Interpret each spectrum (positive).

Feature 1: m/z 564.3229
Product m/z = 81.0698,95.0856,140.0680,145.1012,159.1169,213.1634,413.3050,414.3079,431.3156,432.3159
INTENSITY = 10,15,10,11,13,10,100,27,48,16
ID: Peaks explained: 432.3159 C23H46NO4S+, 159.1169 C12H15+, 145.1012 C11H13+, 95.0856 C7H11+. C27H50NO9S+; most likely C27H46O9S as [M+NH4]+. No structure assigned. Retention time: 4.0 min.

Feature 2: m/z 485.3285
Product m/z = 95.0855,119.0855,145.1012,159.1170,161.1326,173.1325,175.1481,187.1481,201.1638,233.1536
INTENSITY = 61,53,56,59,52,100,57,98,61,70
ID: C30H45O5+; most likely C30H44O5 as [M+H]+. No structure assigned. Estimated probability 0.85. Retention time: 4.3 min.

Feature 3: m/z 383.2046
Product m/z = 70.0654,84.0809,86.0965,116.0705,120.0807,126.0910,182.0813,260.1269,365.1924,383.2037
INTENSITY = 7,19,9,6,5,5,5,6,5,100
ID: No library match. Candidate ion formulas, none certain: C14H32N4O6P+ (90% of fragment height). Small ions: 86.0965 C5H12N+, 84.0809 C5H10N+, 70.0654 C4H8N+. Commonly read as 86.0965 (leucine or isoleucine immonium), 84.0809 (lysine or pipecolate immonium), 70.0654 (proline immonium), though other structures fit. Retention time: 2.8 min.

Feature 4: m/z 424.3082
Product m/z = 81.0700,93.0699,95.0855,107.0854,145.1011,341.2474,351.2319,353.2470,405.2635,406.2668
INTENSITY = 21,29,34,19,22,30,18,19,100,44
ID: Ion formula C24H42NO5+; adduct and structure open. A better scan would help confirm this. Estimated probability 0.94. Retention time: 4.2 min.

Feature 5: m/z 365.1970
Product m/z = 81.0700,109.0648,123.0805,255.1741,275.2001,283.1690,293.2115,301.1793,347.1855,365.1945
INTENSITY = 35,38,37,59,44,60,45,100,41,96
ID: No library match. Candidate ion formulas, none certain: C21H25N4O2+ (90% of fragment height). Precursor loses H2O to 347.1855. Small ions: 81.0700 C6H9+. Retention time: 2.7 min.

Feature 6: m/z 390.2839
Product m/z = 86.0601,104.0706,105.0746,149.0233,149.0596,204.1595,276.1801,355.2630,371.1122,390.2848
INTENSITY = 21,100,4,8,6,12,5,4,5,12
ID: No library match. Candidate ion formulas, none certain: C20H40NO6+ (71% of fragment height). Small ions: 104.0706 C4H10NO2+, 86.0601 C4H8NO+. Retention time: 3.2 min.

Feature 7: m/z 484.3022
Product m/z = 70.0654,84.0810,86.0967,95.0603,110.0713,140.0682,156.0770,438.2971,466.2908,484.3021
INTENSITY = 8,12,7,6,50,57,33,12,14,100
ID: C24H42N3O7+; most likely C24H41N3O7 as [M+H]+. No structure assigned. A better scan would help confirm this. Estimated probability 0.73. Retention time: 3.0 min.

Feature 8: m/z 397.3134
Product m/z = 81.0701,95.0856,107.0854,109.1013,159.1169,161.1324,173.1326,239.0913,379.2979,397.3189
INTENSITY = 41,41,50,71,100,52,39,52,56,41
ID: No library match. No formula scored well. Small ions: 161.1324 C12H17+, 159.1169 C12H15+, 109.1013 C8H13+. Retention time: 4.1 min.

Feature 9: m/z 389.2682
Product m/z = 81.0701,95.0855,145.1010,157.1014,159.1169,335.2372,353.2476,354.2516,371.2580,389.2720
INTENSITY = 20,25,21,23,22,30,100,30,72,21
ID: Fragments: 371.2580 C24H35O3+, 353.2476 C24H33O2+, 335.2372 C24H31O+, 95.0855 C7H11+. [M+H-2H2O]+ of C24H40O6; probably CC(CCC(=O)O)C1CCC2C3C(O)C(O)C4CC(O)CCC4(C)C3CC(O)C12C or a near isomer. Estimated probability 0.82. Retention time: 3.8 min.
Ranked candidates: 3beta,7alpha,12alpha-Trihydroxychol-5-en-24-oic Acid, CC(CCC(=O)O)C1CCC2C3C(O)C=C4CC(O)CCC4(C)C3CC(O)C12C as [M+H-H2O]+ 0.11; CC(CCC(=O)O)C1CCC2C3C(O)C(O)C4CC(O)CCC4(C)C3CC(O)C12C as [M+H-2H2O]+ 0.05; CC(CCC(=O)O)C1CCC2C3C(=O)C(O)C4CC(O)CCC4(C)C3CCC12C as [M+H-H2O]+ 0.04; none of these 0.80

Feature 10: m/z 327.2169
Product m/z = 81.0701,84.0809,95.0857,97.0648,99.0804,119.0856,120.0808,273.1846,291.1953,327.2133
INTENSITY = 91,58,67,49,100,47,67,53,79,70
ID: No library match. No formula scored well. Precursor loses 2 H2O to 291.1953, 3 H2O to 273.1846. Small ions: 120.0808 C8H10N+, 95.0857 C7H11+, 81.0701 C6H9+. Commonly read as 120.0808 (phenylalanine immonium), though other structures fit. Retention time: 3.0 min.

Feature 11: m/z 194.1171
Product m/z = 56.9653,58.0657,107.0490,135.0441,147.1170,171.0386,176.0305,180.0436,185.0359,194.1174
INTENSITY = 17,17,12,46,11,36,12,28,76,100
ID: Assigned ions: 135.0441 C8H7O2+, 58.0657 C3H8N+. Ion formula C11H16NO2+; adduct and structure open. Retention time: 2.9 min.

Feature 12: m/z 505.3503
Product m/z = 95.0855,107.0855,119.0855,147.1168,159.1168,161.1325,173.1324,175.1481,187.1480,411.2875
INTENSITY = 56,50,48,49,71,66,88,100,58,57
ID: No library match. No formula scored well. Small ions: 173.1324 C13H17+, 161.1325 C12H17+, 159.1168 C12H15+. Retention time: 4.3 min.

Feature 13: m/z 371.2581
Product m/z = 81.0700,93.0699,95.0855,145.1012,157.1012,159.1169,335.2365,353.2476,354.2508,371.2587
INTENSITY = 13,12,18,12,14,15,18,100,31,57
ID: Fragments: 353.2476 C24H33O2+, 335.2365 C24H31O+, 159.1169 C12H15+, 157.1012 C12H13+, 95.0855 C7H11+, 81.0700 C6H9+. C24H35O3+; most likely C24H38O5 as [M+H-2H2O]+. No structure assigned. Estimated probability 0.79. Retention time: 3.4 min.
Ranked candidates for C24H38O5 [M+H-2H2O]+: CC(CCC(=O)O)C1CCC2C3C(=CC(O)C12C)C1(C)CCC(O)CC1CC3O 0.12; CC(CCC(=O)O)C1CCC2C3C(=O)C(O)C4CC(O)CCC4(C)C3CCC12C 0.10; CC(CCC(=O)O)C1CCC2C3C(O)C=C4CC(O)CCC4(C)C3C(O)CC12C 0.03; none of these 0.75

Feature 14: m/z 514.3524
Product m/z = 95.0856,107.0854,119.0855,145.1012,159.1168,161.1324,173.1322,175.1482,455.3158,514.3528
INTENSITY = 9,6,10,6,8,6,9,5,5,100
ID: Tentative composition C31H48NO5+. A better scan would help confirm this. Estimated probability 0.73. Retention time: 4.4 min.

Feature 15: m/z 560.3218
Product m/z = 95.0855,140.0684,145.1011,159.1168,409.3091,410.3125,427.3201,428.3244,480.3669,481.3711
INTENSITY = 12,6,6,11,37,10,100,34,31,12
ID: Main product ions: 480.3669 C28H50NO5+, 159.1168 C12H15+, 95.0855 C7H11+. Ion formula C28H50NO8S+; adduct and structure open. Retention time: 4.6 min.

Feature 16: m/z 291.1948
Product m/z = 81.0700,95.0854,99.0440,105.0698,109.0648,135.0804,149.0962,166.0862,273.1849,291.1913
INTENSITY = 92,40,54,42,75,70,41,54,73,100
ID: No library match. No formula scored well. Precursor loses H2O to 273.1849. Small ions: 105.0698 C8H9+, 95.0854 C7H11+, 81.0700 C6H9+. Retention time: 2.9 min.

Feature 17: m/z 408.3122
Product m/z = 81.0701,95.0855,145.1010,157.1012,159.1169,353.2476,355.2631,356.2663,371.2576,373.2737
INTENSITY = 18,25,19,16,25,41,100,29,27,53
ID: [M+NH4]+ of C24H38O4; a weak lead is 7alpha-hydroxy-3-oxo-5beta-cholan-24-oate, CC(CCC(=O)O)C1CCC2C3C(O)CC4CC(=O)CCC4(C)C3CCC12C or something close to it. A better scan would help confirm this. Estimated probability 0.60. Retention time: 3.8 min.
Ranked candidates for C24H38O4 [M+NH4]+: Apocholic acid, CC(CCC(=O)O)C1CCC2=C3CCC4CC(O)CCC4(C)C3CC(O)C21C 0.28; 7alpha-hydroxy-3-oxo-5beta-cholan-24-oate, CC(CCC(=O)O)C1CCC2C3C(O)CC4CC(=O)CCC4(C)C3CCC12C 0.09; none of these 0.63

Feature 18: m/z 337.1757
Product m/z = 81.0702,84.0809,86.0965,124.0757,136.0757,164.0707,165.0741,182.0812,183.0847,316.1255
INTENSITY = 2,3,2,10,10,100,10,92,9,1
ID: C17H25N2O5+; most likely C17H24N2O5 as [M+H]+. No structure assigned. A better scan would help confirm this. Estimated probability 0.78. Retention time: 2.7 min.

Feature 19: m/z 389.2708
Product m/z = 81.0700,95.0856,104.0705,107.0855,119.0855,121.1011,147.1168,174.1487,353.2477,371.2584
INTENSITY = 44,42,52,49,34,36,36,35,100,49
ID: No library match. No formula scored well. Small ions: 107.0855 C8H11+, 104.0705 C4H10NO2+, 81.0700 C6H9+. Retention time: 3.0 min.

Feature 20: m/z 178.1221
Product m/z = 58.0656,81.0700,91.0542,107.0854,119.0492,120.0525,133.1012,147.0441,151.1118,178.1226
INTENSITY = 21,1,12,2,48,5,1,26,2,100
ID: C11H16NO+; most likely C11H16NO as [M]+. No structure assigned. Estimated probability 0.72. Retention time: 3.3 min.
Ranked candidates for C11H16NO [M]+: (2-formylphenyl)methyl-trimethylazanium, C[N+](C)(C)Cc1ccccc1C=O 0.31; trimethyl(phenacyl)azanium, C[N+](C)(C)CC(=O)c1ccccc1 0.18; (3-formylphenyl)methyl-trimethylazanium, C[N+](C)(C)Cc1cccc(C=O)c1 0.11; none of these 0.40

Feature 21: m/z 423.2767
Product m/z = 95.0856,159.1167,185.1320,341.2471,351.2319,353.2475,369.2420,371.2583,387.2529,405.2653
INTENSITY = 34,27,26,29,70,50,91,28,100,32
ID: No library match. No formula scored well. Precursor loses H2O to 405.2653. Small ions: 159.1167 C12H15+, 95.0856 C7H11+. Retention time: 3.5 min.

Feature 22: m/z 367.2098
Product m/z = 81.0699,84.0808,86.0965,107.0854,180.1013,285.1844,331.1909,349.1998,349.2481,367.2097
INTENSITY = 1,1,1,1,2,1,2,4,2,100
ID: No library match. No formula scored well. Precursor loses H2O to 349.1998. Small ions: 107.0854 C8H11+, 84.0808 C5H10N+, 81.0699 C6H9+. Commonly read as 84.0808 (lysine or pipecolate immonium), though other structures fit. Retention time: 3.1 min.

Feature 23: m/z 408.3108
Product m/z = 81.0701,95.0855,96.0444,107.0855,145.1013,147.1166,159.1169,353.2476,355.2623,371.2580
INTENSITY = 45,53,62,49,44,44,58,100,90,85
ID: Main product ions: 355.2623 C24H35O2+, 159.1169 C12H15+, 95.0855 C7H11+. Ion formula C24H42NO4+; adduct and structure open. Estimated probability 1.00. Retention time: 3.4 min.

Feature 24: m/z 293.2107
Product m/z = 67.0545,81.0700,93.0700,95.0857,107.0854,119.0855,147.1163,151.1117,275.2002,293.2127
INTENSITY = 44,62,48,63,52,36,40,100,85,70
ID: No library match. No formula scored well. Precursor loses H2O to 275.2002. Small ions: 107.0854 C8H11+, 95.0857 C7H11+, 81.0700 C6H9+. Retention time: 3.1 min.

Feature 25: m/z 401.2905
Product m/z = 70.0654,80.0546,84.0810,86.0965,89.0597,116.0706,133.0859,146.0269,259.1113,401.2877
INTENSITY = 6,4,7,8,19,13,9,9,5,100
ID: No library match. No formula scored well. Small ions: 116.0706 C5H10NO2+, 89.0597 C4H9O2+, 86.0965 C5H12N+. Commonly read as 89.0597 (polyethylene glycol unit), 86.0965 (leucine or isoleucine immonium), though other structures fit. Retention time: 2.8 min.

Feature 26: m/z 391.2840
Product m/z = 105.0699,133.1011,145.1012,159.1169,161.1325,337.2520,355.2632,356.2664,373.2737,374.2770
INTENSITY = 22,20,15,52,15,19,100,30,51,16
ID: Assigned ions: 373.2737 C24H37O3+, 355.2632 C24H35O2+, 159.1169 C12H15+, 105.0699 C8H9+. [M+H-H2O]+ of C24H40O5; probably cholic acid, CC(CCC(=O)O)C1CCC2C3C(O)CC4CC(O)CCC4(C)C3CC(O)C12C or a near isomer. Class: Steroids and steroid derivatives. Estimated probability 0.74. Retention time: 4.6 min.
Ranked candidates: cholic acid, CC(CCC(=O)O)C1CCC2C3C(O)CC4CC(O)CCC4(C)C3CC(O)C12C as [M+H-H2O]+ 0.35; CC(CCC(=O)O)C1CCC2C3CCC4CC(O)CCC4(C)C34OC4CC12C as [M+H]+ 0.04; 3beta-Hydroxy-11-oxo-5beta-cholan-24-oic Acid, CC(CCC(=O)O)C1CCC2C3CCC4CC(O)CCC4(C)C3C(=O)CC12C as [M+H]+ 0.04; CC(CCC(=O)O)C1CCC2C3C(O)CC4CC(O)CCC4(C)C3C(O)CC12C as [M+H-H2O]+ 0.04; 3alpha,12alpha,15alpha-Trihydroxy-5beta-cholan-24-oic Acid, CC(CCC(=O)O)C1CC(O)C2C3CCC4CC(O)CCC4(C)C3CC(O)C12C as [M+H-H2O]+ 0.04; none of these 0.49

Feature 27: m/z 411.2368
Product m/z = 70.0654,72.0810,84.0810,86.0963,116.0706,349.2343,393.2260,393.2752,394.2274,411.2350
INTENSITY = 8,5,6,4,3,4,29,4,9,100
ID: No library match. No formula scored well. Precursor loses H2O to 393.2260. Small ions: 84.0810 C5H10N+, 72.0810 C4H10N+, 70.0654 C4H8N+. Commonly read as 84.0810 (lysine or pipecolate immonium), 70.0654 (proline immonium), though other structures fit. Retention time: 2.9 min.

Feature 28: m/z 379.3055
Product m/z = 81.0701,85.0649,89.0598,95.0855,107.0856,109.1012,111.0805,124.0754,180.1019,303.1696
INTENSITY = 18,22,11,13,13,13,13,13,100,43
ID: Ion formula C20H43O6+; adduct and structure open. A better scan would help confirm this. Much of the strong signal is not assigned to this ion. Retention time: 2.7 min.

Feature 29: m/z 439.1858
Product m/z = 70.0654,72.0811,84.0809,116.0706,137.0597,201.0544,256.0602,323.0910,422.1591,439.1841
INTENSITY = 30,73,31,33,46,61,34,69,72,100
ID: Main product ions: 422.1591 C24H24NO6+, 323.0910 C19H15O5+, 256.0602 C14H10NO4+, 201.0544 C12H9O3+, 137.0597 C8H9O2+, 72.0811 C4H10N+. C24H27N2O6+; most likely C24H26N2O6 as [M+H]+. No structure assigned. Estimated probability 0.80. Retention time: 2.6 min.

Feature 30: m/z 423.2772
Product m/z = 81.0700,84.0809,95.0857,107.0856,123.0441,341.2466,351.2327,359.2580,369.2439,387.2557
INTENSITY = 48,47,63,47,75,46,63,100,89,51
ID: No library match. Candidate ion formulas, none certain: C22H39N4O2S+ (100% of fragment height). Precursor loses 2 H2O to 387.2557. Small ions: 95.0857 C7H11+, 84.0809 C5H10N+, 81.0700 C6H9+. Commonly read as 84.0809 (lysine or pipecolate immonium), though other structures fit. Retention time: 3.1 min.

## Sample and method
Source: Mus musculus
Mass spectrometer: Q Exactive
Preparation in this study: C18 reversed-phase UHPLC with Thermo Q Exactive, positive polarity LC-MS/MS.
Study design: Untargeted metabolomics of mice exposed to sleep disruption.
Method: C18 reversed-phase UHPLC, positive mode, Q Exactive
Strain: C57BL/6N
Treatment: sleep disruption (group not specified)
Dataset: ONR MouseStudy
Repository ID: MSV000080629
